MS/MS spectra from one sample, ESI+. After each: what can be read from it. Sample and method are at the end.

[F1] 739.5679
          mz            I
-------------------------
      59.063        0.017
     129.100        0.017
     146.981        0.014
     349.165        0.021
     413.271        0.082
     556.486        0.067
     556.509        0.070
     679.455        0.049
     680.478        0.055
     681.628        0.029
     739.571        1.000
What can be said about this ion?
Tentative composition C40H81N2NaO6P+. This ion alone may not settle the call. Retention 346 s.

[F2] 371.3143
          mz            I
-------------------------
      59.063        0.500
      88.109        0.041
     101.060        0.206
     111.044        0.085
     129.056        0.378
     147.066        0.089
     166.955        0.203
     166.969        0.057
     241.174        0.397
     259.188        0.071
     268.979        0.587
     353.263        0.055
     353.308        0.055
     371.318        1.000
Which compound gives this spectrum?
Likely formula C22H42O4 ([M+H]+, ion C22H43O4+). Retention 400 s.

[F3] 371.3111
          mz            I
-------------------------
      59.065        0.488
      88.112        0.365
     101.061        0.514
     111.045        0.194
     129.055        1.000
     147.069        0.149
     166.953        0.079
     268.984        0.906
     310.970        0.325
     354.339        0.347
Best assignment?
Tentative composition C22H43O4+. A better scan would help confirm this. Retention 636 s.

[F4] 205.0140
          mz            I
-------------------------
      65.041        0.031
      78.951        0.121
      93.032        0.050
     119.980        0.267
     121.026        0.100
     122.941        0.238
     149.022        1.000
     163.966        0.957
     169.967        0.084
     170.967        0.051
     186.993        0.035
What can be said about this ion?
Likely formula C10H4O5 ([M+H]+, ion C10H5O5+). Much of the strong signal is not assigned to this ion. Retention 572 s.

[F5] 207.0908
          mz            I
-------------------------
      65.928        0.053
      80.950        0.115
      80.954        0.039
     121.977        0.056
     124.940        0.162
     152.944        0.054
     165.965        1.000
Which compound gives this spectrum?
Likely inorganic or metal-containing ion. Confidence 0.80. Retention 572 s.

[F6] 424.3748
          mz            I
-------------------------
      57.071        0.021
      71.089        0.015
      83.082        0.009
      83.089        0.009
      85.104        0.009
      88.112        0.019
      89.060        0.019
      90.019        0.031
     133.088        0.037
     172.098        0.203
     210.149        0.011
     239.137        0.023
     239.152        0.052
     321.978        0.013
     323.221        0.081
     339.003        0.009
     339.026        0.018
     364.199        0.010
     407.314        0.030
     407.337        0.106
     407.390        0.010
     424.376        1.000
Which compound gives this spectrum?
By mass alone: 89.060 C4H9O2+, 88.112 C5H14N+, 57.071 C4H9+. No confident formula. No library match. Retention 349 s.

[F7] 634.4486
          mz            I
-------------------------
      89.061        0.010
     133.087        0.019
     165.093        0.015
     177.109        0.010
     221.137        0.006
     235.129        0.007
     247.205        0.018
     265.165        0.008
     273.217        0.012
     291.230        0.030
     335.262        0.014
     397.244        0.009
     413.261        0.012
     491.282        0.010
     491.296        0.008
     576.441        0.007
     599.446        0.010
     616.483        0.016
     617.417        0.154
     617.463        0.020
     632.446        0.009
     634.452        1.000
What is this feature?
Ion formula C33H64NO10+; adduct and structure open. Retention 362 s.

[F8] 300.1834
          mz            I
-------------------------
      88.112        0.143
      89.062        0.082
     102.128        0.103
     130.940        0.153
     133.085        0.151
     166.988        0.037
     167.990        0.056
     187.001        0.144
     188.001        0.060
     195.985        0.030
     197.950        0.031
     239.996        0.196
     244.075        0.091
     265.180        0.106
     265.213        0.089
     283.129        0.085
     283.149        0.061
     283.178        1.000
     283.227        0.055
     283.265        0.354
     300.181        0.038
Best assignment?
By mass alone: 102.128 C6H16N+, 88.112 C5H14N+. No confident formula. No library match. Retention 526 s.

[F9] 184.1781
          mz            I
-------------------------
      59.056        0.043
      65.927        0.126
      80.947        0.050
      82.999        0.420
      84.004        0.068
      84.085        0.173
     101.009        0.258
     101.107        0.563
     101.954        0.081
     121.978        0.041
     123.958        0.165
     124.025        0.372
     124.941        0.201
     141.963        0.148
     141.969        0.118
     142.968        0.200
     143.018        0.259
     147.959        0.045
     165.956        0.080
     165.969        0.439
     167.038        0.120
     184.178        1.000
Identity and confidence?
By mass alone: 101.107 C5H13N2+. No confident formula. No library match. Retention 586 s.

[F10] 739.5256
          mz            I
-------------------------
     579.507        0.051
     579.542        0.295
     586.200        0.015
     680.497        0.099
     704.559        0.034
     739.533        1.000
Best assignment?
Tentative composition C40H77NaO8P+. This ion alone may not settle the call. Confidence 0.60. Retention 438 s.
Peak formulas, by exact mass: m/z 579.542 C39H72NaO+; m/z 739.533 C40H77NaO8P+ precursor

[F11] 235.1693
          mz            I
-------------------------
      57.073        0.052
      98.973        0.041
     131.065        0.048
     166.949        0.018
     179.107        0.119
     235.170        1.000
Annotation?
Likely formula C15H22O2 ([M+H]+, ion C15H23O2+). Retention 643 s.

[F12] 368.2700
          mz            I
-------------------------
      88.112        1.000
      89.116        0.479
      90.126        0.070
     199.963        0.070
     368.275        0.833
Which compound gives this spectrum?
Tentative composition C21H36NO4+. What was isolated is the M+2 isotope of that ion. Confidence 0.52. Retention 503 s.

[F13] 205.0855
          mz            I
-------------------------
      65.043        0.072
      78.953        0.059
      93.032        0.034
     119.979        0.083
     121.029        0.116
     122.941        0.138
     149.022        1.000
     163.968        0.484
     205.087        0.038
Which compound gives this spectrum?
Tentatively Monobutyl phthalate, CCCCOC(=O)c1ccccc1C(=O)O or a related isomer (C12H14O4, [M+H-H2O]+). Likely class: Benzene and substituted derivatives. Confidence 0.53. Retention 501 s.
Peak formulas, by exact mass: m/z 121.029 C7H5O2+; m/z 149.022 C8H5O3+; m/z 205.087 C12H13O3+ precursor
Structure candidates for C12H14O4 [M+H-H2O]+, most likely first: 0.29 Monobutyl phthalate, CCCCOC(=O)c1ccccc1C(=O)O; 0.71 not listed

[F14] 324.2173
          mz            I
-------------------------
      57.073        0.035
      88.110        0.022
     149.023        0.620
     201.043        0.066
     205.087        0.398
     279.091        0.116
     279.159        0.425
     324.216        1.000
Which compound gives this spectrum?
Losses from the precursor: C2H7N to 279.159. Formula candidates: C18H30NO4+, score 0.11. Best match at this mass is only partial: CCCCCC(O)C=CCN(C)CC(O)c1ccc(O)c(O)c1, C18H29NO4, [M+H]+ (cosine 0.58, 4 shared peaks). Retention 448 s.

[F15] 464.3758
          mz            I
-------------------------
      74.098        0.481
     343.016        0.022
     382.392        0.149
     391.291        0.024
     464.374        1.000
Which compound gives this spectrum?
Tentative composition C28H50NO4+. A better scan would help confirm this. Retention 446 s.

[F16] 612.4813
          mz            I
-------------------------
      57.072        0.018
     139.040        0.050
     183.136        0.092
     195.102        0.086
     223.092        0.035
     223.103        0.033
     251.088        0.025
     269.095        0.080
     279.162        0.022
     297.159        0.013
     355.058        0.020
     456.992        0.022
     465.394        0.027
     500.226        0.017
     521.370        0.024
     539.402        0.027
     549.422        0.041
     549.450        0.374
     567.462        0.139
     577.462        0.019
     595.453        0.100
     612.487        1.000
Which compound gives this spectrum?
Losses from the precursor: NH3 to 595.453, CH3NO to 567.462. No confident formula. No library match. Retention 404 s.

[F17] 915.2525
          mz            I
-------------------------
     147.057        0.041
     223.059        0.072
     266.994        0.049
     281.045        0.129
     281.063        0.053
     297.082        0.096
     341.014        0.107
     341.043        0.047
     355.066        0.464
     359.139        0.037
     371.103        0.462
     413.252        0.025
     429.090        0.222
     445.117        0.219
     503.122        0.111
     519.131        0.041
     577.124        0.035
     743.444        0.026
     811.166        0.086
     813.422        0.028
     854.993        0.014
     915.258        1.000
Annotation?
Likely siloxane background ion. Confidence 0.95. Retention 602 s.

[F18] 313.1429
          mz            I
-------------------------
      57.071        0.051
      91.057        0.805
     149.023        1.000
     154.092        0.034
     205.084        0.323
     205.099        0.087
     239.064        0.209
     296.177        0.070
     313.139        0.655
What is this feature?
Likely Benzyl butyl phthalate, CCCCOC(=O)c1ccccc1C(=O)OCc1ccccc1 or a close isomer (C19H20O4, [M+H]+). Likely class: Benzene and substituted derivatives. Confidence 0.81. Retention 448 s.
Peak formulas, by exact mass: m/z 57.071 C4H9+; m/z 149.023 C8H5O3+; m/z 205.084 C12H13O3+; m/z 205.099 C16H13+
Structure candidates for C19H20O4 [M+H]+, most likely first: 0.45 Benzyl butyl phthalate, CCCCOC(=O)c1ccccc1C(=O)OCc1ccccc1; 0.55 not listed

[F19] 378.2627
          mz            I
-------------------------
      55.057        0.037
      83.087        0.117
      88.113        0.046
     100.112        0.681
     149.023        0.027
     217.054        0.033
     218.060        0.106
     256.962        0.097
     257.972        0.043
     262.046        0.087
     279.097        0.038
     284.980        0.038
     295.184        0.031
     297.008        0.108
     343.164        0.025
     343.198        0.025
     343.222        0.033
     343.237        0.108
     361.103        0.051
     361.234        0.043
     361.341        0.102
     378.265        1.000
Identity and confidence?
By mass alone: 100.112 C6H14N+, 88.113 C5H14N+. Formula candidates: C22H36NO4+, score 0.09. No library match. Retention 348 s.

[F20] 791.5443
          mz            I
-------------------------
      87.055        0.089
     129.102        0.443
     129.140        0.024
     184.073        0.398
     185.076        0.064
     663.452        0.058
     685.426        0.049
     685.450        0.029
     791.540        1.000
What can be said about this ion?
By mass alone: 129.140 C7H17N2+, 87.055 C3H7N2O+. No confident formula. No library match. Retention 459 s.

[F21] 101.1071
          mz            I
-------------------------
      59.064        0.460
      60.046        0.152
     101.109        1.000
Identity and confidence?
Tentative composition C5H13N2+. Possibly formed in the source. Retention 452 s.

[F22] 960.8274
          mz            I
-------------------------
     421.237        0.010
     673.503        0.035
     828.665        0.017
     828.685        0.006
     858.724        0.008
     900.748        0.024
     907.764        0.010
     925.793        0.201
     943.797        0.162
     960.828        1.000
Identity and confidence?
Losses from the precursor: NH3 to 943.797, H2O + NH3 to 925.793. No confident formula. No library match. Retention 648 s.

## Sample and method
Run details: material: lipid standard mixture; run type: standard; method: positive mode QTOF lipidomics
Title: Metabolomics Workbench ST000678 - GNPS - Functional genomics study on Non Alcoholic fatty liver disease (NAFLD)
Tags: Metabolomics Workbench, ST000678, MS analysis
